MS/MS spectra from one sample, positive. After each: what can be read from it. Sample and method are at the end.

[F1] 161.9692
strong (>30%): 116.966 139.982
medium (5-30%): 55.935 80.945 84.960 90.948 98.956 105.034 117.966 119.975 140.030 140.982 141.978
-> Likely inorganic or metal-containing ion. RT 0.1 min.

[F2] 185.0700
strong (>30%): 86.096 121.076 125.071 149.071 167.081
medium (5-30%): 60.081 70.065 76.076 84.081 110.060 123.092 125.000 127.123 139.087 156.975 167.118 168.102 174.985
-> Fragments with one fitting formula: 123.092 C7H11N2+, 121.076 C7H9N2+, 110.060 C6H8NO+, 76.076 C3H10NO+, 70.065 C4H8N+, 60.081 C3H10N+. RT 0.3 min.

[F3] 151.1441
strong (>30%): 76.076 [C3H10NO+ (loss of C3H9NO)]
medium (5-30%): 100.024 128.019
weak (<5%): 59.073 105.003 108.044
-> Tentative composition C6H19N2O2+. Another ion of the same compound would help confirm this. RT 0.3 min.

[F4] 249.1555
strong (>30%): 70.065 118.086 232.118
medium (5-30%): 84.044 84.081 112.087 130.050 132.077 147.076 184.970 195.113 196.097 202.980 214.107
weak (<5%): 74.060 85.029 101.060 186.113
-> Fragments with one fitting formula: 147.076 C5H11N2O3+, 130.050 C5H8NO3+, 118.086 C5H12NO2+, 112.087 C5H10N3+, 84.081 C5H10N+, 84.044 C4H6NO+, 70.065 C4H8N+. RT 0.3 min.

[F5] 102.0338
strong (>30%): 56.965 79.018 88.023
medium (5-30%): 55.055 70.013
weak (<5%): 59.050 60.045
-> Unknown. RT 0.6 min.

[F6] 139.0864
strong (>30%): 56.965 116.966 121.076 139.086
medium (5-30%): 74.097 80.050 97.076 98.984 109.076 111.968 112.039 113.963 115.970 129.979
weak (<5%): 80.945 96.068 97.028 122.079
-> C7H11N2O+; most likely C7H10N2O as [M+H]+. No structure assigned. RT 0.7 min.

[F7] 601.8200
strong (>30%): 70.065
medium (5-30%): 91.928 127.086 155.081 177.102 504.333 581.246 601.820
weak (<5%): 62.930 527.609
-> Fragments with one fitting formula: 127.086 C6H11N2O+, 70.065 C4H8N+. RT 0.7 min.

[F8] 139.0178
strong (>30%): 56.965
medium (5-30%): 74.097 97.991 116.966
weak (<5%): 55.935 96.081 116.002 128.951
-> Likely inorganic or metal-containing ion. RT 2.7 min.

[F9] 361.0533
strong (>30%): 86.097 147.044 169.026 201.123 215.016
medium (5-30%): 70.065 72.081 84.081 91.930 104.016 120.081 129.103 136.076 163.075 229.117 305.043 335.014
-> Fragments with one fitting formula: 136.076 C8H10NO+, 129.103 C6H13N2O+, 120.081 C8H10N+, 86.097 C5H12N+, 84.081 C5H10N+, 72.081 C4H10N+, 70.065 C4H8N+. Ranked ion formulas (unconfirmed): C13H17N2O6S2+ (score 0.09, explains 81%). RT 2.8 min.

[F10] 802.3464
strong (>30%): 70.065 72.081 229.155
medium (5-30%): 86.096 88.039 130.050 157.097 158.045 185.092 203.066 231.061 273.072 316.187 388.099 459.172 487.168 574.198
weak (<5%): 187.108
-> Fragments with one fitting formula: 157.097 C7H13N2O2+, 130.050 C5H8NO3+, 88.039 C3H6NO2+, 86.096 C5H12N+, 72.081 C4H10N+, 70.065 C4H8N+. RT 3.0 min.

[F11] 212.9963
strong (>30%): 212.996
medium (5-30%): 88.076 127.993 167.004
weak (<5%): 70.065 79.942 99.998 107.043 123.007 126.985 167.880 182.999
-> Unknown. RT 3.1 min.

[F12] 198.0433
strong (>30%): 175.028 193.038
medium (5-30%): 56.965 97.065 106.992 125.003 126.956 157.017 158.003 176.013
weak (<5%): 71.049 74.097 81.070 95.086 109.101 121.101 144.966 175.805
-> Probably not a sample metabolite as such: calcium adduct ion, CaC7H12NO3+. RT 3.2 min.

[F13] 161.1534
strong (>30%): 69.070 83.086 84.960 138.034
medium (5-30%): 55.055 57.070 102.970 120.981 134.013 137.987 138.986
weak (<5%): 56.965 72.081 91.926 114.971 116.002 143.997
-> C9H21O2+; most likely C9H20O2 as [M+H]+. No structure assigned. Some main peaks are unassigned, so the spectrum may be mixed. RT 3.4 min.

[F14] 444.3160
strong (>30%): 89.060 [C4H9O2+] 133.086 [C6H13O3+]
medium (5-30%): 55.055 [C4H7+] 57.070 [C4H9+] 87.044 [C4H7O2+] 101.096 [C6H13O+] 145.122 [C8H17O2+] 177.112 [C8H17O4+] 189.148 [C10H21O3+] 427.291 [C20H43O9+ (loss of NH3)]
weak (<5%): 73.065 83.086 117.091
-> [M+NH4]+ of C20H42O9; best candidate, uncertain: CCCCOCCOCCOCCOCCOCCOCCOCCOCCO. Class: Organooxygen compounds. RT 3.9 min.
Ranked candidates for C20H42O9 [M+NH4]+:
  CCCCOCCOCCOCCOCCOCCOCCOCCOCCO (64%)
  something else (36%)

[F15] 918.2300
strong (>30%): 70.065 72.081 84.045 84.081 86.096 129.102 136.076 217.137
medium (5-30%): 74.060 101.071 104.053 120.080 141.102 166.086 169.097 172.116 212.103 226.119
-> Fragments with one fitting formula: 136.076 C8H10NO+, 129.102 C6H13N2O+, 120.080 C8H10N+, 101.071 C4H9N2O+, 86.096 C5H12N+, 84.081 C5H10N+, 84.045 C4H6NO+, 74.060 C3H8NO+, 72.081 C4H10N+, 70.065 C4H8N+. RT 3.9 min.

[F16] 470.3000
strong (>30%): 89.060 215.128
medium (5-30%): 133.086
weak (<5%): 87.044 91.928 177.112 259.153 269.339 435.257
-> Fragments with one fitting formula: 133.086 C6H13O3+, 89.060 C4H9O2+. Ranked ion formulas (unconfirmed): C23H46NNaO5P+ (score 0.19, explains 83%). RT 3.9 min.

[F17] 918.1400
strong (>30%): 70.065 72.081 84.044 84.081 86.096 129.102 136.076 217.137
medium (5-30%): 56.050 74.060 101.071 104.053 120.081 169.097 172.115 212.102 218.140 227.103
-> Fragments with one fitting formula: 169.097 C8H13N2O2+, 136.076 C8H10NO+, 129.102 C6H13N2O+, 120.081 C8H10N+, 101.071 C4H9N2O+, 86.096 C5H12N+, 84.081 C5H10N+, 84.044 C4H6NO+, 74.060 C3H8NO+, 72.081 C4H10N+, 70.065 C4H8N+, 56.050 C3H6N+. RT 4.0 min.

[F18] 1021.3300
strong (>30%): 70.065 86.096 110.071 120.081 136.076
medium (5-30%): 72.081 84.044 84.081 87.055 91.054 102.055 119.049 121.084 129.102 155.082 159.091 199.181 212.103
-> Fragments with one fitting formula: 159.091 C10H11N2+, 155.082 C7H11N2O2+, 136.076 C8H10NO+, 129.102 C6H13N2O+, 120.081 C8H10N+, 110.071 C5H8N3+, 102.055 C4H8NO2+, 91.054 C7H7+, 87.055 C3H7N2O+, 86.096 C5H12N+, 84.081 C5H10N+, 84.044 C4H6NO+, 72.081 C4H10N+, 70.065 C4H8N+. RT 4.6 min.

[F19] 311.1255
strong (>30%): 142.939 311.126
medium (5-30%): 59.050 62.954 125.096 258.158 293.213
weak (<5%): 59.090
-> Fragments with one fitting formula: 125.096 C8H13O+, 59.050 C3H7O+. RT 5.8 min.

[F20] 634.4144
strong (>30%): 142.086 [C7H12NO2+] 154.086 [C8H12NO2+] 454.354 [C26H48NO5+ (loss of C5H9N4NaO2)]
medium (5-30%): 124.075 [C7H10NO+] 136.076 [C8H10NO+] 436.341
weak (<5%): 81.070 [C6H9+] 125.980 148.941 172.097 [C8H14NO3+] 290.883 464.263
-> Tentative composition C31H57N5NaO7+. Another ion of the same compound would help confirm this. RT 6.3 min.

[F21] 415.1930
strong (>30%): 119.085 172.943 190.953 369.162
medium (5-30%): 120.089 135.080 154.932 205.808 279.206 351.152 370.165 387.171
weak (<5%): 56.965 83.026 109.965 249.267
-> Fragments with one fitting formula: 135.080 C9H11O+, 119.085 C9H11+. RT 6.5 min.

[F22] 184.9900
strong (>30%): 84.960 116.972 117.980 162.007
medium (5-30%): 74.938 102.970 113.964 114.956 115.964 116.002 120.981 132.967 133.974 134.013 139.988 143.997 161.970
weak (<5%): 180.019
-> Likely inorganic or metal-containing ion. RT 6.6 min.

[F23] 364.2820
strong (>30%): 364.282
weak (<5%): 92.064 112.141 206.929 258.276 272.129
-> The ion is C20H39NNaO3+. Another ion of the same compound would help confirm this. RT 6.7 min.

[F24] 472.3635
strong (>30%): 142.086 [C7H12NO2+] 154.086 [C8H12NO2+]
medium (5-30%): 81.070 [C6H9+] 94.065 [C6H8N+] 108.081 [C7H10N+] 136.076 [C8H10NO+] 172.097 [C8H14NO3+] 424.345 454.354 [C26H48NO5+ (loss of H2O)]
weak (<5%): 77.977 82.066 [C5H8N+] 89.996 93.871 124.076 [C7H10NO+]
-> A weak lead: Cer 26:2;O5, C26H49NO6, [M+H]+. RT 6.9 min.

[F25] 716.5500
strong (>30%): 89.060 [C4H9O2+] 133.086 [C6H13O3+]
medium (5-30%): 57.070 [C4H9+] 71.086 [C5H11+] 85.101 [C6H13+] 87.044 [C4H7O2+] 167.146 177.112 [C8H17O4+] 447.346
weak (<5%): 73.065 [C4H9O+] 89.000 349.104 403.749 466.199 489.727
-> Tentatively CCCCCCCCCCCCCCOCCOCCOCCOCCOCCOCCOCCOCCOCCOCCOCCO or a related isomer (C36H74O12, [M+NH4]+). RT 7.6 min.
Ranked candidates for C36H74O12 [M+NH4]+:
  CCCCCCCCCCCCCCOCCOCCOCCOCCOCCOCCOCCOCCOCCOCCOCCO (56%)
  something else (44%)

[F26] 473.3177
strong (>30%): 305.130 [C17H22O3P+ (loss of C12H24)] 361.195 417.255 [C25H38O3P+ (loss of C4H8)]
medium (5-30%): 56.004 201.076 249.068 [C13H14O3P+] 250.304
-> C29H46O3P+; most likely C29H45O3P as [M+H]+. No structure assigned. RT 8.9 min.
Ranked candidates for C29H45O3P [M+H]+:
  CC(C)(C)c1ccc(OP(C)(=O)Oc2ccc(C(C)(C)C)cc2C(C)(C)C)c(C(C)(C)C)c1 (25%)
  bis(2,4-ditert-butylphenyl) methyl phosphite, COP(Oc1ccc(C(C)(C)C)cc1C(C)(C)C)Oc1ccc(C(C)(C)C)cc1C(C)(C)C (14%)
  Cc1cc(C(C)(C)C)c(OP(O)Oc2ccc(C(C)(C)C)cc2C(C)(C)C)c(C(C)(C)C)c1 (11%)
  something else (50%)

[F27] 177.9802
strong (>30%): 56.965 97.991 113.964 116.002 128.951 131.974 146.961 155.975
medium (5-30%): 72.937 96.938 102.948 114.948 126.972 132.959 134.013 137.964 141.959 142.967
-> Likely inorganic or metal-containing ion. RT 12.0 min.

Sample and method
Source: Homo sapiens
Mass spectrometer: Q Exactive
Run details: time: waking; extract: 80% methanol; material: saliva
Data set: SEED - Saliva Dataset
Keywords: saliva, human, SEED
